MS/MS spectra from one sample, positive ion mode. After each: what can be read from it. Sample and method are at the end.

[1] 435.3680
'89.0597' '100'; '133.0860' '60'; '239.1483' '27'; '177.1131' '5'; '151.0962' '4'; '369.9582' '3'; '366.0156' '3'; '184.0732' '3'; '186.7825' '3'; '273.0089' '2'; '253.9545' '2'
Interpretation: Tentatively CCCCCCCCCCCCCCOCCOCCOCCOCCOCCO or a related isomer (C24H50O6, [M+H]+). Class: Organooxygen compounds. RT = 469 s.
Fragment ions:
  239.1483 C10H23O6+ loss of C14H28
  151.0962 C6H15O4+
Possible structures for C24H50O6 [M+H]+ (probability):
  CCCCCCCCCCCCCCOCCOCCOCCOCCOCCO, p=0.53
  CCCCCCCCCCCCC(C)OCCOCCOCCOCCOCCO (in silico), p=0.03
  none of these, p=0.44

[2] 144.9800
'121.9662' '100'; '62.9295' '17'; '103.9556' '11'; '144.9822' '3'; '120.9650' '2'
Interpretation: Reads as inorganic or metal-containing ion. A better scan would help confirm this. RT = 471 s

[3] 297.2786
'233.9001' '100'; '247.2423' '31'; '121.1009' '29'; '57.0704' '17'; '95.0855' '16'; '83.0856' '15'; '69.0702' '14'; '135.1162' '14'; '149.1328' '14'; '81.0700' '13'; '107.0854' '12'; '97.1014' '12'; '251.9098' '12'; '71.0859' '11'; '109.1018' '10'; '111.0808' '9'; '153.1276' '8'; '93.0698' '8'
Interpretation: Best ion formula, uncertain: C19H37O2+. Another ion of the same compound would help confirm this. RT = 480 s.
Fragment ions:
  247.2423 C18H31+ loss of CH6O2
  153.1276 C10H17O+ loss of C9H20O
  149.1328 C11H17+ loss of C8H20O2
  135.1162 C10H15+ loss of C9H22O2
  121.1009 C9H13+ loss of C10H24O2
  111.0808 C7H11O+ loss of C12H26O
  109.1018 C8H13+ loss of C11H24O2
  107.0854 C8H11+ loss of C11H26O2
  97.1014 C7H13+
  95.0855 C7H11+
  93.0698 C7H9+
  83.0856 C6H11+
  81.0700 C6H9+
  71.0859 C5H11+
  69.0702 C5H9+
  57.0704 C4H9+

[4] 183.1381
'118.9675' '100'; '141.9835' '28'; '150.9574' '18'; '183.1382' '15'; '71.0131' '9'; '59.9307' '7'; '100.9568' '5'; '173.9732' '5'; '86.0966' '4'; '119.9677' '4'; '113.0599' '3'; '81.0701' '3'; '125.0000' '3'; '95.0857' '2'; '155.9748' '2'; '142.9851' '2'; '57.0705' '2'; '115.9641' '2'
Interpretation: Best ion formula, uncertain: C11H19O2+. Some main peaks are unassigned, so the spectrum may be mixed. RT = 473 s

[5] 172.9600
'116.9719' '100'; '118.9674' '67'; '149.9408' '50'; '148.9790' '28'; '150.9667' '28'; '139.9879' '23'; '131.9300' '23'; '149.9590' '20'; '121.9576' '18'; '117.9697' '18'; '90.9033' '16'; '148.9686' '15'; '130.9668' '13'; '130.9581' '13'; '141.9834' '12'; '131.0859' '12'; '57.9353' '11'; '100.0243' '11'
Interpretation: Reads as inorganic or metal-containing ion. RT = 484 s

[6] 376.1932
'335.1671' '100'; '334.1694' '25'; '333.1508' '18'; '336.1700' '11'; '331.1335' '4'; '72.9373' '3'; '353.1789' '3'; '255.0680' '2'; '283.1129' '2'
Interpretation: Ranked ion formulas (unconfirmed): C21H30NO3S+ (score 0.09, explains 41%). RT = 475 s

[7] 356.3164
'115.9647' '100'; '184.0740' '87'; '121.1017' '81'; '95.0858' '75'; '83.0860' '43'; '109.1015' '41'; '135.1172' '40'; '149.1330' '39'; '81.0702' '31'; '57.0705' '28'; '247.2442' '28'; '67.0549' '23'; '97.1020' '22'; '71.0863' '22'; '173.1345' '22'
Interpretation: Fragments with one fitting formula: 149.1330 C11H17+, 135.1172 C10H15+, 121.1017 C9H13+, 109.1015 C8H13+, 95.0858 C7H11+, 83.0860 C6H11+, 81.0702 C6H9+, 57.0705 C4H9+. RT = 473 s

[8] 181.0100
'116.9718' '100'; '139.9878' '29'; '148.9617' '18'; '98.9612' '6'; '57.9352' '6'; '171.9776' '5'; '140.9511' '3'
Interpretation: Reads as inorganic or metal-containing ion. RT = 479 s

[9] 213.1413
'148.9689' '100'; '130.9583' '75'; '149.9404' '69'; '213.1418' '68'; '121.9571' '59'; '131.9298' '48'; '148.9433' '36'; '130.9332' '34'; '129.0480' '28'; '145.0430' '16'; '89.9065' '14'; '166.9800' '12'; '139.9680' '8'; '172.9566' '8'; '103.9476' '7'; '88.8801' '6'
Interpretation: Reads as inorganic or metal-containing ion. RT = 487 s

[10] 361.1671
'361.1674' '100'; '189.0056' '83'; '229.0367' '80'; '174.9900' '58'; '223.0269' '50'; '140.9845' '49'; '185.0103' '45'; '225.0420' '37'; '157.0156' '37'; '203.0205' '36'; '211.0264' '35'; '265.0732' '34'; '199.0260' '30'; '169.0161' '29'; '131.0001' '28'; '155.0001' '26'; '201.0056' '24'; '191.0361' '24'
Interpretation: Reads as metal adduct ion. RT = 470 s

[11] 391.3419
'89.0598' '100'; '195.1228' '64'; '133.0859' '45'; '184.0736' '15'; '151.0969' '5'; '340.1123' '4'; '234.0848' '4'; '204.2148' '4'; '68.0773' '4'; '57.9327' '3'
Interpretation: Likely 2-[2-[2-(2-tetradecoxyethoxy)ethoxy]ethoxy]ethanol, CCCCCCCCCCCCCCOCCOCCOCCOCCO or a close isomer (C22H46O5, [M+H]+). Class: Organooxygen compounds. RT = 471 s.
Fragment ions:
  195.1228 C8H19O5+ loss of C14H28
  151.0969 C6H15O4+
Possible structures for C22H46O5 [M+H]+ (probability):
  2-[2-[2-(2-tetradecoxyethoxy)ethoxy]ethoxy]ethanol, CCCCCCCCCCCCCCOCCOCCOCCOCCO, p=0.71
  none of these, p=0.29

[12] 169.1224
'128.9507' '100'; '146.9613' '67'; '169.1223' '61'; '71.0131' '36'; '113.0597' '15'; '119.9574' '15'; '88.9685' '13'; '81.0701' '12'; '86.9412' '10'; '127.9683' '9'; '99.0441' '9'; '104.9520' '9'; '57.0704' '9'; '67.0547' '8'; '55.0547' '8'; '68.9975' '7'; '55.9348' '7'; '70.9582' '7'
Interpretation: C10H17O2+; most likely C10H16O2 as [M+H]+. No structure assigned. Some main peaks are unassigned, so the spectrum may be mixed. RT = 485 s

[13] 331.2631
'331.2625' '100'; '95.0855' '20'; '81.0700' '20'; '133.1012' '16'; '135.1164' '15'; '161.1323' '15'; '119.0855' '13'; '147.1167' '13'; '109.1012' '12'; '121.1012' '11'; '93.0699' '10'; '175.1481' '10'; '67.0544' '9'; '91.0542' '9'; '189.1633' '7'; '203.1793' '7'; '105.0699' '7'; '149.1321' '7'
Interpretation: Tentatively the lipid FA 22:4;O (C22H36O3, [M+H-H2O]+). RT = 478 s.
Fragment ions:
  331.2625 precursor
  203.1793 C15H23+ loss of C7H12O2
  189.1633 C14H21+ loss of C8H14O2
  175.1481 C13H19+ loss of C9H16O2
  161.1323 C12H17+ loss of C10H18O2
  149.1321 C11H17+ loss of C11H18O2
  147.1167 C11H15+ loss of C11H20O2
  135.1164 C10H15+ loss of C12H20O2
  133.1012 C10H13+ loss of C12H22O2
  121.1012 C9H13+
  119.0855 C9H11+
  109.1012 C8H13+
  105.0699 C8H9+
  95.0855 C7H11+
  93.0699 C7H9+
  91.0542 C7H7+
  81.0700 C6H9+
  67.0544 C5H7+

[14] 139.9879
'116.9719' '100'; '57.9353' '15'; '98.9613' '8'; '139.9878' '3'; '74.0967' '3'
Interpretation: Reads as inorganic or metal-containing ion. A better scan would help confirm this. RT = 481 s

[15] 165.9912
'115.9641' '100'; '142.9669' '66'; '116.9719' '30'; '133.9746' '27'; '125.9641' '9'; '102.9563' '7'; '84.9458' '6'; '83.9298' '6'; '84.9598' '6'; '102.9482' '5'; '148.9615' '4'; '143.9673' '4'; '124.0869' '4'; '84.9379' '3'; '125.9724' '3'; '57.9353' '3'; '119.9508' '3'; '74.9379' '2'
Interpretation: Reads as inorganic or metal-containing ion. RT = 478 s

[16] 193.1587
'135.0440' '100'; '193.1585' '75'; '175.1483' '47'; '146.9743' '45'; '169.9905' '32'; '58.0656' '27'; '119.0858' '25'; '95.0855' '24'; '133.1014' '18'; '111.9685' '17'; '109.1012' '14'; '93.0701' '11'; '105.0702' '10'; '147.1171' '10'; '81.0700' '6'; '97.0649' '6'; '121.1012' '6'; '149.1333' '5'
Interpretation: C13H21O+; most likely C13H20O as [M+H]+. No structure assigned. Some main peaks are unassigned, so the spectrum may be mixed. RT = 476 s

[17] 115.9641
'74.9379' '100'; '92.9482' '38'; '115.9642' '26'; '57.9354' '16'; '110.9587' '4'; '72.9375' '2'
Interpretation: Reads as inorganic or metal-containing ion. RT = 476 s

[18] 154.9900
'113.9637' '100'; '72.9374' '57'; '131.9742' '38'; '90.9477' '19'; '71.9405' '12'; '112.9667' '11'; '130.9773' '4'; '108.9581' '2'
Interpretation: Reads as inorganic or metal-containing ion. RT = 480 s

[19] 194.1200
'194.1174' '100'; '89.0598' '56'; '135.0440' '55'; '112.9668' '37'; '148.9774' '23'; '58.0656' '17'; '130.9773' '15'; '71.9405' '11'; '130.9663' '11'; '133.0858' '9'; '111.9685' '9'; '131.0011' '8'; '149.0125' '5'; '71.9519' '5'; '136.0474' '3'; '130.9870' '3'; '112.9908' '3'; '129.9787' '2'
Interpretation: C11H16NO2+; most likely C11H15NO2 as [M+H]+. No structure assigned. RT = 469 s.
Fragment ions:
  194.1174 precursor
  135.0440 C8H7O2+ loss of C3H9N
  58.0656 C3H8N+ loss of C8H8O2

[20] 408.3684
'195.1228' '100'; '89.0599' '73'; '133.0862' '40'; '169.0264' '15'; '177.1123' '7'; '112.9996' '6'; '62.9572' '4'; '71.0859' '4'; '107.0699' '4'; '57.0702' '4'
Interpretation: Tentatively 2-[2-[2-(2-tetradecoxyethoxy)ethoxy]ethoxy]ethanol, CCCCCCCCCCCCCCOCCOCCOCCOCCO or a related isomer (C22H46O5, [M+NH4]+). Class: Organooxygen compounds. RT = 471 s.
Fragment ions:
  195.1228 C8H19O5+
Possible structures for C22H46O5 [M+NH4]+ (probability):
  2-[2-[2-(2-tetradecoxyethoxy)ethoxy]ethoxy]ethanol, CCCCCCCCCCCCCCOCCOCCOCCOCCO, p=0.63
  none of these, p=0.37

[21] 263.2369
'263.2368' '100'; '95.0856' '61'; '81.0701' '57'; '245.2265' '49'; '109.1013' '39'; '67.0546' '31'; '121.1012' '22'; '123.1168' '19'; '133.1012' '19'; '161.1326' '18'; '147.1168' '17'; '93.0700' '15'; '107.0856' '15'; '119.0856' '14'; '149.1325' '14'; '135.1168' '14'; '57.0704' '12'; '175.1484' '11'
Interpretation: Ion formula C18H31O+; adduct and structure open. Class: Fatty Acyls. RT = 474 s.
Fragment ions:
  263.2368 precursor
  245.2265 C18H29+ loss of H2O
  175.1484 C13H19+ loss of C5H12O
  161.1326 C12H17+ loss of C6H14O
  149.1325 C11H17+ loss of C7H14O
  147.1168 C11H15+ loss of C7H16O
  135.1168 C10H15+ loss of C8H16O
  133.1012 C10H13+ loss of C8H18O
  123.1168 C9H15+ loss of C9H16O
  121.1012 C9H13+ loss of C9H18O
  119.0856 C9H11+ loss of C9H20O
  109.1013 C8H13+ loss of C10H18O
  107.0856 C8H11+ loss of C10H20O
  95.0856 C7H11+ loss of C11H20O
  93.0700 C7H9+ loss of C11H22O
  81.0701 C6H9+ loss of C12H22O
  67.0546 C5H7+ loss of C13H24O
  57.0704 C4H9+

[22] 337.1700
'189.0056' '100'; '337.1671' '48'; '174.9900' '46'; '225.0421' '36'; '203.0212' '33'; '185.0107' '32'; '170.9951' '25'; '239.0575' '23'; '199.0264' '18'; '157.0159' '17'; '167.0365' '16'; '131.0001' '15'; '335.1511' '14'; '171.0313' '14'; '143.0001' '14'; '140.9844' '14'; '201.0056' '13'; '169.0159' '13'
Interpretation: Probably not a sample metabolite as such: nickel adduct ion, NiC15H35O2S+. RT = 475 s

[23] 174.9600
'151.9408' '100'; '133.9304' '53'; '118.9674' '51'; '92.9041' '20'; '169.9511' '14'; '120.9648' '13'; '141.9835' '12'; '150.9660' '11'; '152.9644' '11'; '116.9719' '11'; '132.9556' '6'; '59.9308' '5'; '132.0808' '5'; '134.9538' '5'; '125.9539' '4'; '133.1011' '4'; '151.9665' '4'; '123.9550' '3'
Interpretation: Reads as inorganic or metal-containing ion. RT = 482 s

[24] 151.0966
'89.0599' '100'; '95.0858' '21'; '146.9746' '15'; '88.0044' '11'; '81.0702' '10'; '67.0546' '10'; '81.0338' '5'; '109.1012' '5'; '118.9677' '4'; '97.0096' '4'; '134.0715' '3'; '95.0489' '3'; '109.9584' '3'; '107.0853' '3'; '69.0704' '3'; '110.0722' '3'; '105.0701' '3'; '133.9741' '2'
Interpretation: Likely Triethylene glycol, OCCOCCOCCO (C6H14O4, [M+H]+). Class: Organooxygen compounds. RT = 472 s.
Fragment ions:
  89.0599 C4H9O2+ from *CCOCCO
  81.0338 C5H5O+ loss of CH10O3
  67.0546 C5H7+ loss of CH8O4
Possible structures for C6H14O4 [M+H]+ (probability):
  Triethylene glycol, OCCOCCOCCO, p=0.80
  none of these, p=0.20

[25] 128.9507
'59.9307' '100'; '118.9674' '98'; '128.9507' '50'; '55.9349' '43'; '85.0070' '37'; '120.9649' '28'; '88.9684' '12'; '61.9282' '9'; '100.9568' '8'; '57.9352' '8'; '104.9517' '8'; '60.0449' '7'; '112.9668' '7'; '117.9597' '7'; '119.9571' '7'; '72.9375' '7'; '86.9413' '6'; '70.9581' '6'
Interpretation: Reads as inorganic or metal-containing ion. RT = 480 s

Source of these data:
Species: Mus musculus
MS platform: Q Exactive
Extract: methanol-water (1:1)
Sex: female
Method: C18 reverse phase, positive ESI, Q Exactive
Material: adrenal gland
Title: ABX 3D Mouse Plates 17-21
